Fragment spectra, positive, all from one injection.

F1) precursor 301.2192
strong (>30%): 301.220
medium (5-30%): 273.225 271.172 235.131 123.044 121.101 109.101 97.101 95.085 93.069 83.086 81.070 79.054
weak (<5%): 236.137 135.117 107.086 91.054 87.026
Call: Best ion formula, uncertain: C17H33O2S+. Another ion of the same compound would help confirm this. RT = 11.6 min.
Annotated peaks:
- 301.220 C17H33O2S+ (precursor)
- 273.225 C16H33OS+ loss of CO
- 271.172 C15H27O2S+ loss of C2H6
- 135.117 C10H15+ loss of C7H18O2S
- 121.101 C9H13+ loss of C8H20O2S
- 109.101 C8H13+ loss of C9H20O2S
- 107.086 C8H11+ loss of C9H22O2S
- 97.101 C7H13+
- 95.085 C7H11+
- 93.069 C7H9+
- 91.054 C7H7+
- 87.026 C4H7S+
- 83.086 C6H11+
- 81.070 C6H9+
- 79.054 C6H7+

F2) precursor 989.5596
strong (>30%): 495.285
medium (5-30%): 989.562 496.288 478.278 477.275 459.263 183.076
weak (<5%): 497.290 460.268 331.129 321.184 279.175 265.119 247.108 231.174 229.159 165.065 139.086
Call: Best ion formula, uncertain: C58H77N4O10+. RT = 10.7 min.
Annotated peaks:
- 989.562 C58H77N4O10+ (precursor)
- 495.285 C29H39N2O5+
- 477.275 C29H37N2O4+
- 459.263 C29H35N2O3+
- 229.159 C16H21O+
- 183.076 C8H11N2O3+
- 139.086 C7H11N2O+

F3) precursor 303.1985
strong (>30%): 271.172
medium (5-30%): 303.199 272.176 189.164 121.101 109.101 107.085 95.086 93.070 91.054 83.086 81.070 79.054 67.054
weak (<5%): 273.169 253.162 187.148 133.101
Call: Precursor loses CH4O to 271.172. Formula candidates: C16H31O3S+ (90% of fragment height). Assuming C16H31O3S+: main product ions: 271.172 C15H27O2S+, 189.164 C14H21+, 187.148 C14H19+, 121.101 C9H13+, 109.101 C8H13+, 107.085 C8H11+, 95.086 C7H11+, 93.070 C7H9+, 91.054 C7H7+, 83.086 C6H11+, 81.070 C6H9+, 79.054 C6H7+, 67.054 C5H7+. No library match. RT = 11.2 min

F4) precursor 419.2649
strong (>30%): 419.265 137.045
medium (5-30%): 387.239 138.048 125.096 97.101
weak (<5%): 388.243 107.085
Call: Precursor loses CH4O to 387.239. Formula candidates: C22H35N4O4+ (83% of fragment height). If right, neutral C22H34N4O4, [M+H]+. Assuming C22H35N4O4+: main product ions: 387.239 C21H31N4O3+, 137.045 C5H5N4O+, 125.096 C8H13O+, 97.101 C7H13+. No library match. RT = 10.8 min

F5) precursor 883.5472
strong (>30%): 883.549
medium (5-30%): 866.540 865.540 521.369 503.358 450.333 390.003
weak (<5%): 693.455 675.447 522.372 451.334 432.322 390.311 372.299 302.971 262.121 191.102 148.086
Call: Low-mass fragments fit 148.086 C8H10N3+. No confident formula. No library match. RT = 10.7 min

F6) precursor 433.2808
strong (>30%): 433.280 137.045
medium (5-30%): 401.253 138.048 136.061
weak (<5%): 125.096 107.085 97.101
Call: Low-mass fragments fit 137.045 C5H5N4O+. Formula candidates: C23H37N4O4+ (76% of fragment height). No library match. RT = 11.4 min

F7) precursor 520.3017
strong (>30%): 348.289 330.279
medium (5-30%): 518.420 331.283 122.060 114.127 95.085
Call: Low-mass fragments fit 122.060 C7H8NO+, 95.085 C7H11+. Formula candidates: C27H42N3O7+ (83% of fragment height). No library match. RT = 11.6 min

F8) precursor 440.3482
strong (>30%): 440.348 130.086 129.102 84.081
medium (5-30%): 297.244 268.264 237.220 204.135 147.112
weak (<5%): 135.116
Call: Best ion formula, uncertain: C24H46N3O4+. RT = 11.4 min.
Possible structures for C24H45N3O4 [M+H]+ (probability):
- CCCCCCC=CCCCCCCCC(=O)NCC(=O)NC(CCCCN)C(=O)O (in silico) 0.17
- not listed 0.83
Annotated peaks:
- 440.348 C24H46N3O4+ (precursor)
- 297.244 C21H31N+•
- 268.264 C17H34NO+ loss of C7H12N2O3
- 237.220 C16H29O+
- 147.112 C6H15N2O2+
- 135.116 C10H15+
- 130.086 C6H12NO2+
- 129.102 C6H13N2O+
- 84.081 C5H10N+

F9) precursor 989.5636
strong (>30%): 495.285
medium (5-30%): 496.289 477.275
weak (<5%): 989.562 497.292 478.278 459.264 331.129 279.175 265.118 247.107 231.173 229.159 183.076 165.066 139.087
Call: Best ion formula, uncertain: C58H77N4O10+. RT = 11.7 min.
Annotated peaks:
- 989.562 C58H77N4O10+ (precursor)
- 495.285 C29H39N2O5+
- 477.275 C29H37N2O4+
- 229.159 C16H21O+
- 183.076 C8H11N2O3+

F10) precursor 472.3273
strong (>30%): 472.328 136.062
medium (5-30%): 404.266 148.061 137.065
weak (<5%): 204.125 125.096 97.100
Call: Precursor loses C5H8 to 404.266. Low-mass fragments fit 136.062 C5H6N5+. Commonly read as 136.062 (protonated adenine), though other structures fit. No confident formula. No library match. RT = 11.6 min

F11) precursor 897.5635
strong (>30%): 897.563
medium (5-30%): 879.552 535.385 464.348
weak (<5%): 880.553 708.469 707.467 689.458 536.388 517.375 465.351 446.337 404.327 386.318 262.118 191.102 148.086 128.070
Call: C43H77N8O12+; most likely C43H76N8O12 as [M+H]+. No structure assigned. RT = 11.1 min.
Possible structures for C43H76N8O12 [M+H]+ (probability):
- CCCCCCCCCCCCCCCC(=O)NC(Cc1cnc[nH]1)C(O)CC(O)CC(=O)NC(C)C(=O)NC(CCCN(O)C(C)=O)C(=O)NC(CCCN(O)C(C)=O)C(=O)O (in silico) 0.12
- not listed 0.88
Annotated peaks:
- 897.563 C43H77N8O12+ (precursor)
- 879.552 C43H75N8O11+ loss of H2O
- 446.337 C26H44N3O3+
- 404.327 C24H42N3O2+
- 262.118 C13H16N3O3+
- 191.102 C7H15N2O4+
- 148.086 C8H10N3+
- 128.070 C6H10NO2+

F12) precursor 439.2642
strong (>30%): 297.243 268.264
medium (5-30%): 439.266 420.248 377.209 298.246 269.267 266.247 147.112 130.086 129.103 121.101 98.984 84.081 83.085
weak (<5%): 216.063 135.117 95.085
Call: Low-mass fragments fit 130.086 C6H12NO2+, 129.103 C6H13N2O+, 121.101 C9H13+, 84.081 C5H10N+, 83.085 C6H11+. Commonly read as 84.081 (lysine or pipecolate immonium), though other structures fit. Formula candidates: C19H39N2O9+ (76% of fragment height). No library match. RT = 11.3 min

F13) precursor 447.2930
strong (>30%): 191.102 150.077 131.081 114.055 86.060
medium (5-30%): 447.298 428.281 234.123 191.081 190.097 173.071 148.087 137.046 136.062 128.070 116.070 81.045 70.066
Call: Low-mass fragments fit 150.077 C6H8N5+, 137.046 C5H5N4O+, 131.081 C5H11N2O2+, 128.070 C6H10NO2+, 116.070 C5H10NO2+, 114.055 C5H8NO2+, 86.060 C4H8NO+, 81.045 C4H5N2+, 70.066 C4H8N+. Commonly read as 70.066 (proline immonium), though other structures fit. No confident formula. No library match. RT = 11.1 min

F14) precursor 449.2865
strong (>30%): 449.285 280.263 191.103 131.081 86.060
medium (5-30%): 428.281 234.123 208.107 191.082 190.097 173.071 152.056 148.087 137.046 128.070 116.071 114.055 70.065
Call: Low-mass fragments fit 148.087 C8H10N3+, 137.046 C5H5N4O+, 131.081 C5H11N2O2+, 116.071 C5H10NO2+, 114.055 C5H8NO2+, 86.060 C4H8NO+, 70.065 C4H8N+. Formula candidates: C22H37N6O4+ (96% of fragment height). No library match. RT = 11.0 min

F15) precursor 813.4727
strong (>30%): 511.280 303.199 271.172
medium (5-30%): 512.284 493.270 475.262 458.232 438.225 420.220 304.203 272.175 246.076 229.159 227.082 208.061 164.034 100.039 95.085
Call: Low-mass fragments fit 100.039 C4H6NO2+, 95.085 C7H11+. No confident formula. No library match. RT = 11.2 min

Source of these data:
Organism or sample type: Pseudoalteromonas
Instrument: impact II
Sample: material: bacterial culture from coral isolate; extract: dried (lyophilized) material
